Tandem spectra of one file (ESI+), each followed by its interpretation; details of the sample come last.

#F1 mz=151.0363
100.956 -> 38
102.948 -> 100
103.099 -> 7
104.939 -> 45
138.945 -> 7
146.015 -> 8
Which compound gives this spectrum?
Reads as inorganic or metal-containing ion. A better scan would help confirm this. RT = 4.9 min

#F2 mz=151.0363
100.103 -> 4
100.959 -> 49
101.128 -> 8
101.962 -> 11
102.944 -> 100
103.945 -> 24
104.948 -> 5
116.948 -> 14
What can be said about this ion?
Reads as inorganic or metal-containing ion. A better scan would help confirm this. RT = 4.8 min

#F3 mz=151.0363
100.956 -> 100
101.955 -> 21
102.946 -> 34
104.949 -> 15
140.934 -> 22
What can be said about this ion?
Reads as inorganic or metal-containing ion. A better scan would help confirm this. RT = 6.0 min

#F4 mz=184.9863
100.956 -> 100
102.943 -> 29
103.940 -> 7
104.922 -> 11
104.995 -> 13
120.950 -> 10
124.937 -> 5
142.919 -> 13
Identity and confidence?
Reads as inorganic or metal-containing ion. RT = 6.2 min

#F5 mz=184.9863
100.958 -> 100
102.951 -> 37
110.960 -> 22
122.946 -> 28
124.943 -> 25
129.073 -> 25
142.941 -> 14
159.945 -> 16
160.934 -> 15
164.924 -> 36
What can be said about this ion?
Reads as inorganic or metal-containing ion. RT = 5.9 min

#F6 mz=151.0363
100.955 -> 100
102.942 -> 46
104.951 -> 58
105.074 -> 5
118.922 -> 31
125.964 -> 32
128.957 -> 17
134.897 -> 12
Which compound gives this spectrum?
Reads as inorganic or metal-containing ion. A better scan would help confirm this. RT = 6.6 min

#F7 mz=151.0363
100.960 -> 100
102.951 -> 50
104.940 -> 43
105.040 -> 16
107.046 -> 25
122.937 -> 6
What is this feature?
Reads as inorganic or metal-containing ion. A better scan would help confirm this. RT = 6.3 min

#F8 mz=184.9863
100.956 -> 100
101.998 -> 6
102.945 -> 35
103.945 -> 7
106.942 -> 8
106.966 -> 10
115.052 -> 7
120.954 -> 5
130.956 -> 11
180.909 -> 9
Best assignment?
Reads as inorganic or metal-containing ion. RT = 5.1 min

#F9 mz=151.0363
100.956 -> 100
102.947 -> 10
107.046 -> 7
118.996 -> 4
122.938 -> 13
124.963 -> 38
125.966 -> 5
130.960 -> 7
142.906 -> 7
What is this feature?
Reads as inorganic or metal-containing ion. RT = 5.9 min

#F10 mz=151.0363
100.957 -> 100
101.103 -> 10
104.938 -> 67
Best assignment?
Reads as inorganic or metal-containing ion. A better scan would help confirm this. RT = 5.8 min

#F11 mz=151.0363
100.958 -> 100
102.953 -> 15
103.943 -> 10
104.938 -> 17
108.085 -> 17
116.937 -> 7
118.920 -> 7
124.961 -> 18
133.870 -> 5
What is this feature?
Reads as inorganic or metal-containing ion. RT = 6.5 min

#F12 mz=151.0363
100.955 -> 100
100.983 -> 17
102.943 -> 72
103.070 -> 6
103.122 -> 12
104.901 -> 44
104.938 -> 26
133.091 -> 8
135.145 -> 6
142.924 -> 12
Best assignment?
Reads as inorganic or metal-containing ion. A better scan would help confirm this. RT = 5.1 min

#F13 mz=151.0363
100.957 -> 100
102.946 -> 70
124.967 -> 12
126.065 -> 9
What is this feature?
Reads as inorganic or metal-containing ion. RT = 5.6 min

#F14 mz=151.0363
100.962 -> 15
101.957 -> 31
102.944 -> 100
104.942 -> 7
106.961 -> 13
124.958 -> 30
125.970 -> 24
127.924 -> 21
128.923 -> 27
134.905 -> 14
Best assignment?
Reads as inorganic or metal-containing ion. A better scan would help confirm this. RT = 4.9 min

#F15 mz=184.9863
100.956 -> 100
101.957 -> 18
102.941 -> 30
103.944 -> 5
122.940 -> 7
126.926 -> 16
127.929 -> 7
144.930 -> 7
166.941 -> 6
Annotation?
Reads as inorganic or metal-containing ion. RT = 5.0 min

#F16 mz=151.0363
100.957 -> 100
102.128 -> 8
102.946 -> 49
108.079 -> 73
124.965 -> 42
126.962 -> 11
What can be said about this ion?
Reads as inorganic or metal-containing ion. RT = 5.9 min

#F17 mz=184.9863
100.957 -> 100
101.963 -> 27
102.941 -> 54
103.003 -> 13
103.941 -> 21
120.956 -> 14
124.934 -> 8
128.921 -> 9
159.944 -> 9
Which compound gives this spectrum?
Reads as inorganic or metal-containing ion. RT = 5.5 min

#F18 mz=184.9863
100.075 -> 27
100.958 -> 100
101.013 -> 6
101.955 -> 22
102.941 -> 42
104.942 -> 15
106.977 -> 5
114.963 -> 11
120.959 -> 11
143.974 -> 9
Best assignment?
Reads as inorganic or metal-containing ion. RT = 6.1 min

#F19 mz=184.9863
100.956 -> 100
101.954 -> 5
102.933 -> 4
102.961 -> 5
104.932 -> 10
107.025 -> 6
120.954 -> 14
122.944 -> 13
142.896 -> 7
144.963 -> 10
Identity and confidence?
Reads as inorganic or metal-containing ion. RT = 5.8 min

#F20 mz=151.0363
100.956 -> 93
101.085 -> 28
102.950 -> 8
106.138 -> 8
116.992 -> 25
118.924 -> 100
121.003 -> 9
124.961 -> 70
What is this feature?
Reads as inorganic or metal-containing ion. A better scan would help confirm this. RT = 6.2 min

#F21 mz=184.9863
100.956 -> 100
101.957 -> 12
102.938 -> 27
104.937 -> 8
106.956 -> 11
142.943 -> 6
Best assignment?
Reads as inorganic or metal-containing ion. A better scan would help confirm this. RT = 5.5 min

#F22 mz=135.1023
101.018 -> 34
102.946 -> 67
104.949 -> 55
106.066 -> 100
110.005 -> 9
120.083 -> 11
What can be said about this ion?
Ion formula probably C6H15O3+. Much of the strong signal is not assigned to this ion. RT = 6.2 min

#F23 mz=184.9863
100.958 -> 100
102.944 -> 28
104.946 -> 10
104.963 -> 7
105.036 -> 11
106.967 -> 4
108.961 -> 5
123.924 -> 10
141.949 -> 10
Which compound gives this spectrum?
Reads as inorganic or metal-containing ion. RT = 5.9 min

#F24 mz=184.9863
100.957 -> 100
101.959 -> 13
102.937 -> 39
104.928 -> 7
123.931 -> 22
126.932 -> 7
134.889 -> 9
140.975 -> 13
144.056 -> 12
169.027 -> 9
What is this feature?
Reads as inorganic or metal-containing ion. RT = 5.7 min

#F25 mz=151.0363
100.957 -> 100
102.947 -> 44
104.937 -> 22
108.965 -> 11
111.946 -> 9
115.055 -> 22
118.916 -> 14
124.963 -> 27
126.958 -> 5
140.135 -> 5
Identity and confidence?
Reads as inorganic or metal-containing ion. A better scan would help confirm this. RT = 5.4 min

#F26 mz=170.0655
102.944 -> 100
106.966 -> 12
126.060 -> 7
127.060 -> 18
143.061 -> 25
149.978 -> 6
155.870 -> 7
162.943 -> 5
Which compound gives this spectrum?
Mass differences fit HNCO to 127.060. RT = 6.0 min

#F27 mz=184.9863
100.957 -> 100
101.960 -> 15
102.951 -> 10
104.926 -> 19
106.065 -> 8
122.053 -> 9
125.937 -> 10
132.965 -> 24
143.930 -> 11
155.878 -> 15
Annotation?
Reads as inorganic or metal-containing ion. RT = 6.3 min

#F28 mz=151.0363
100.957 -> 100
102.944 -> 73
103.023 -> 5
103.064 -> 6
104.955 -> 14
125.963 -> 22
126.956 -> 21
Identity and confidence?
Reads as inorganic or metal-containing ion. A better scan would help confirm this. RT = 5.5 min

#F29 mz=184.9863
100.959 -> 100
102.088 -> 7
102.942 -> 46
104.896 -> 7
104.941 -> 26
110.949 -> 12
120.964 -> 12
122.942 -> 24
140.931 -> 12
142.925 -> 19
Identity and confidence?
Reads as inorganic or metal-containing ion. RT = 5.4 min

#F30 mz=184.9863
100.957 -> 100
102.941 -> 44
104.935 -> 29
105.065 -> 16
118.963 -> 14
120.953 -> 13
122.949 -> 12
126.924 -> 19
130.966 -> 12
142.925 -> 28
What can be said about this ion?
Reads as inorganic or metal-containing ion. RT = 4.9 min

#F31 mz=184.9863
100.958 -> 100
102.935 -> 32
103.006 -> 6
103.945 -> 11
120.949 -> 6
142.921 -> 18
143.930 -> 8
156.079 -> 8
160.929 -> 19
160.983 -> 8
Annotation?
Reads as inorganic or metal-containing ion. RT = 5.0 min

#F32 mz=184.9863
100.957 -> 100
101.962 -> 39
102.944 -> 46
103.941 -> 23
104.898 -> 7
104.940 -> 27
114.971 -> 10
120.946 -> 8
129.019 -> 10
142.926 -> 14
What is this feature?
Reads as inorganic or metal-containing ion. RT = 5.2 min

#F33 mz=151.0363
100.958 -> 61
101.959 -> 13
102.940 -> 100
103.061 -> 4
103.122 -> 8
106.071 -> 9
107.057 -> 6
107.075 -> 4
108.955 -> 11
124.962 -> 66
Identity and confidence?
Reads as inorganic or metal-containing ion. A better scan would help confirm this. RT = 5.1 min

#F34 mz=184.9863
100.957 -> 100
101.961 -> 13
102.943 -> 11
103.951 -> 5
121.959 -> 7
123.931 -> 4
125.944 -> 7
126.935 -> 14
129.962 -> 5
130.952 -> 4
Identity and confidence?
Reads as inorganic or metal-containing ion. RT = 6.5 min

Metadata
Mass spectrometer: 6530 QTOF/MS
Sample: run type: blank
Study: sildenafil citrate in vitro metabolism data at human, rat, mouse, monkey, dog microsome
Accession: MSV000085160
